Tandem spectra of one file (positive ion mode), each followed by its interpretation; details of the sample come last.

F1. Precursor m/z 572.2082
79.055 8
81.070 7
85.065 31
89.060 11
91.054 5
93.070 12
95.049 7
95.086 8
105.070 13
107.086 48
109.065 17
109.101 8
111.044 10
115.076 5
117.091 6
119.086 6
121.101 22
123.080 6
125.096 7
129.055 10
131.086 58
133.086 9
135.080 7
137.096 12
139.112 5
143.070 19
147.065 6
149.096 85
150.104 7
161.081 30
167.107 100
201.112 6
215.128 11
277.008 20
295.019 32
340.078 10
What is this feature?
Fragments with one fitting formula: 167.107 C10H15O2+, 161.081 C7H13O4+, 149.096 C10H13O+, 143.070 C7H11O3+, 131.086 C10H11+, 121.101 C9H13+, 107.086 C8H11+, 85.065 C5H9O+. It comes off at 10.4 min.

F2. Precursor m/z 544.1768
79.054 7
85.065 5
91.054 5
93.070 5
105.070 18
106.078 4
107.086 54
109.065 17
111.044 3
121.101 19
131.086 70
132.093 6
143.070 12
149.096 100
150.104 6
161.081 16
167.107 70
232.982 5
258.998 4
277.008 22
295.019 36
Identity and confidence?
Ranked ion formulas (unconfirmed): C18H36NNaO14P+, score 0.15. Fragments with one fitting formula: 161.081 C7H13O4+, 149.096 C10H13O+, 143.070 C7H11O3+, 131.086 C10H11+, 121.101 C9H13+, 109.065 C7H9O+, 107.086 C8H11+, 105.070 C8H9+. It comes off at 10.4 min.

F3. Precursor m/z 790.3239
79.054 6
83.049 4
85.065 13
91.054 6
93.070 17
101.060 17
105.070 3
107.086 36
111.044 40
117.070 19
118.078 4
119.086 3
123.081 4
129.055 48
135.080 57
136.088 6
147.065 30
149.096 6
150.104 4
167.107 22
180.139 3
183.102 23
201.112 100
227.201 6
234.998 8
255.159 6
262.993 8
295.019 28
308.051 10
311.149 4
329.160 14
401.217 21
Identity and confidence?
Fragments with one fitting formula: 167.107 C10H15O2+, 147.065 C6H11O4+, 135.080 C9H11O+, 129.055 C6H9O3+, 117.070 C9H9+, 111.044 C6H7O2+, 107.086 C8H11+, 101.060 C5H9O2+. It comes off at 10.6 min.

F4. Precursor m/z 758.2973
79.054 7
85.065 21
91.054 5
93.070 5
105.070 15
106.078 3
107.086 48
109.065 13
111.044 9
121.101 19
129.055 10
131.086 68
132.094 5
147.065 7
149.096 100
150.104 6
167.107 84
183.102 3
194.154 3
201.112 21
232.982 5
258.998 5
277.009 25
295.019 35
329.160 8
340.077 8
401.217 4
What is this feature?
Fragments with one fitting formula: 167.107 C10H15O2+, 149.096 C10H13O+, 131.086 C10H11+, 121.101 C9H13+, 109.065 C7H9O+, 107.086 C8H11+, 105.070 C8H9+, 85.065 C5H9O+. It comes off at 10.3 min.

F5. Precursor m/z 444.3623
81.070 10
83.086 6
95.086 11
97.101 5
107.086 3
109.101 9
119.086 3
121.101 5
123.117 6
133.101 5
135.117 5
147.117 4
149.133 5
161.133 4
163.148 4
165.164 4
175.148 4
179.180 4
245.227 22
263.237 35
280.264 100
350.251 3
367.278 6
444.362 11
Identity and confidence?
Fragments with one fitting formula: 123.117 C9H15+, 121.101 C9H13+, 109.101 C8H13+, 95.086 C7H11+, 83.086 C6H11+, 81.070 C6H9+. It comes off at 10.7 min.

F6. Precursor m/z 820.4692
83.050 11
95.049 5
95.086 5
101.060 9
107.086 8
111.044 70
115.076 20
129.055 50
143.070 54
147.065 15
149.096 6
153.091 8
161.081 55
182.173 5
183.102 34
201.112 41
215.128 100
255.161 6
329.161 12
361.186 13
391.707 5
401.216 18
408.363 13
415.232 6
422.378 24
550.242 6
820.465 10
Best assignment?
Peaks explained: 215.128 C11H19O4+, 201.112 C10H17O4+, 161.081 C7H13O4+, 143.070 C7H11O3+, 129.055 C6H9O3+, 111.044 C6H7O2+. Best ion formula, uncertain: C40H70NO16+. It comes off at 10.5 min.

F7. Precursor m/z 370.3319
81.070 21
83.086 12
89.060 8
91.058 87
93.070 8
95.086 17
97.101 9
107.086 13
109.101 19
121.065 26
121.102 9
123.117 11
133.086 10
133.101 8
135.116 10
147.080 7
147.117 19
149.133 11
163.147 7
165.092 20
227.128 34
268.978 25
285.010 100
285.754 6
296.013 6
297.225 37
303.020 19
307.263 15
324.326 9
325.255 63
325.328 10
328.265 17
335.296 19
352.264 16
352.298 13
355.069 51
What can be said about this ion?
The ion is C22H44NO3+. A better scan would help confirm this. It comes off at 11.0 min.

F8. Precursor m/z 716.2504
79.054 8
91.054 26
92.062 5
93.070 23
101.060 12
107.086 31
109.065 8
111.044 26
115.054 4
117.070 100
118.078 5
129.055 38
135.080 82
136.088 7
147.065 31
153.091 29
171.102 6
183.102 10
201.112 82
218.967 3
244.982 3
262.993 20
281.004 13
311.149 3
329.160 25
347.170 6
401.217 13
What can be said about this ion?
Fragments with one fitting formula: 153.091 C9H13O2+, 147.065 C6H11O4+, 135.080 C9H11O+, 129.055 C6H9O3+, 117.070 C9H9+, 111.044 C6H7O2+, 107.086 C8H11+, 91.054 C7H7+. It comes off at 10.2 min.

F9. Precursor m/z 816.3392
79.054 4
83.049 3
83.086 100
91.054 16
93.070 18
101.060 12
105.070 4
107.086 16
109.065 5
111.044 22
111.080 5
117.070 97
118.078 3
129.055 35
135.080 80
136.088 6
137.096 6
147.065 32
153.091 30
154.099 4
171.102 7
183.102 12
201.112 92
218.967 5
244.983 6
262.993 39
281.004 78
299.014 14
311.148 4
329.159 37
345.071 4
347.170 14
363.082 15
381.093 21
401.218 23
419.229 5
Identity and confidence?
Fragments with one fitting formula: 153.091 C9H13O2+, 147.065 C6H11O4+, 135.080 C9H11O+, 129.055 C6H9O3+, 117.070 C9H9+, 111.044 C6H7O2+, 93.070 C7H9+, 83.086 C6H11+. It comes off at 10.9 min.

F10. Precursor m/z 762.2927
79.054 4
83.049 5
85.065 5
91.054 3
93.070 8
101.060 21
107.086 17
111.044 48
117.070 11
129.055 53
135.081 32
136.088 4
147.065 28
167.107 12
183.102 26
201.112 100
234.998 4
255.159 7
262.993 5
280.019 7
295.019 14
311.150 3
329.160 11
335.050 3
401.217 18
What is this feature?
Fragments with one fitting formula: 167.107 C10H15O2+, 147.065 C6H11O4+, 135.081 C9H11O+, 129.055 C6H9O3+, 117.070 C9H9+, 111.044 C6H7O2+, 107.086 C8H11+, 101.060 C5H9O2+. It comes off at 10.6 min.

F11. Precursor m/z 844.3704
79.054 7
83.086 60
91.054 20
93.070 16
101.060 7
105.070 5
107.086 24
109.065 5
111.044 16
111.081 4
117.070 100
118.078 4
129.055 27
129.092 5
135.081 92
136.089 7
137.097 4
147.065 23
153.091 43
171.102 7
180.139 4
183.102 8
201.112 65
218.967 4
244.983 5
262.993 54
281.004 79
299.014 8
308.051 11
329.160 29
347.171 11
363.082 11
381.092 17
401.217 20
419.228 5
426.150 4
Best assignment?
Fragments with one fitting formula: 153.091 C9H13O2+, 147.065 C6H11O4+, 135.081 C9H11O+, 129.055 C6H9O3+, 117.070 C9H9+, 107.086 C8H11+, 91.054 C7H7+, 83.086 C6H11+. It comes off at 11.0 min.

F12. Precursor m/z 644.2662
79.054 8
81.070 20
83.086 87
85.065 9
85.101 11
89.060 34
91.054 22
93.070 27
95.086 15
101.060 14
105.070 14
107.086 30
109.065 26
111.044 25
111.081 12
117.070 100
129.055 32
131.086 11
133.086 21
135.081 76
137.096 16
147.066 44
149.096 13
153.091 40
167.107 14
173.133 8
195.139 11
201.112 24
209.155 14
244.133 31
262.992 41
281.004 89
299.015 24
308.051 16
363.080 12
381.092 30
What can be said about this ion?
Ranked ion formulas (unconfirmed): C24H48NNaO15P+, score 0.12. Fragments with one fitting formula: 147.066 C6H11O4+, 135.081 C9H11O+, 129.055 C6H9O3+, 117.070 C9H9+, 107.086 C8H11+, 93.070 C7H9+, 89.060 C4H9O2+, 83.086 C6H11+. It comes off at 10.7 min.

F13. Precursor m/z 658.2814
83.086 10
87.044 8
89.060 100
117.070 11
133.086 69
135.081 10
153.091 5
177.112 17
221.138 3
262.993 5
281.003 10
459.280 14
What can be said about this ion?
Ranked ion formulas (unconfirmed): C25H50NNaO15P+, score 0.13. Fragments with one fitting formula: 135.081 C9H11O+, 133.086 C6H13O3+, 117.070 C9H9+, 89.060 C4H9O2+, 87.044 C4H7O2+, 83.086 C6H11+. It comes off at 11.1 min.

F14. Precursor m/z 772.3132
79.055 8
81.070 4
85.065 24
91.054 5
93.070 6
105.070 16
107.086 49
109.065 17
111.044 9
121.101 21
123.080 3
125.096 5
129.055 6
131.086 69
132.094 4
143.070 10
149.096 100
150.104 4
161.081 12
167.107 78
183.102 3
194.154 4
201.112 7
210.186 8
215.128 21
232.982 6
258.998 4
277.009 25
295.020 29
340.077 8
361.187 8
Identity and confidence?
Fragments with one fitting formula: 167.107 C10H15O2+, 149.096 C10H13O+, 131.086 C10H11+, 121.101 C9H13+, 109.065 C7H9O+, 107.086 C8H11+, 105.070 C8H9+, 85.065 C5H9O+. It comes off at 10.7 min.

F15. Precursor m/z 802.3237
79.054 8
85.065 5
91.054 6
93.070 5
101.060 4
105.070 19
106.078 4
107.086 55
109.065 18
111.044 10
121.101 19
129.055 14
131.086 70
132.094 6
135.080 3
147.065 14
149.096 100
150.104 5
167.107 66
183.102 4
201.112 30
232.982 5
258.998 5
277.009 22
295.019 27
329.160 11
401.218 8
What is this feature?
Fragments with one fitting formula: 167.107 C10H15O2+, 149.096 C10H13O+, 131.086 C10H11+, 129.055 C6H9O3+, 121.101 C9H13+, 109.065 C7H9O+, 107.086 C8H11+, 105.070 C8H9+. It comes off at 10.5 min.

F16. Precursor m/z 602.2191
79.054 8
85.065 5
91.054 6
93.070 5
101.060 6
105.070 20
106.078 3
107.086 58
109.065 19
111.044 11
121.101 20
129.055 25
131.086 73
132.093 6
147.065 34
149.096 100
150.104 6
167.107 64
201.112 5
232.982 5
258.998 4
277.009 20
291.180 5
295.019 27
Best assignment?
Ranked ion formulas (unconfirmed): C21H42NNaO15P+, score 0.19. Fragments with one fitting formula: 149.096 C10H13O+, 147.065 C6H11O4+, 131.086 C10H11+, 129.055 C6H9O3+, 121.101 C9H13+, 109.065 C7H9O+, 107.086 C8H11+, 105.070 C8H9+. It comes off at 10.1 min.

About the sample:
Source given for the study: environmental samples
Mass spectrometer: Q Exactive
Study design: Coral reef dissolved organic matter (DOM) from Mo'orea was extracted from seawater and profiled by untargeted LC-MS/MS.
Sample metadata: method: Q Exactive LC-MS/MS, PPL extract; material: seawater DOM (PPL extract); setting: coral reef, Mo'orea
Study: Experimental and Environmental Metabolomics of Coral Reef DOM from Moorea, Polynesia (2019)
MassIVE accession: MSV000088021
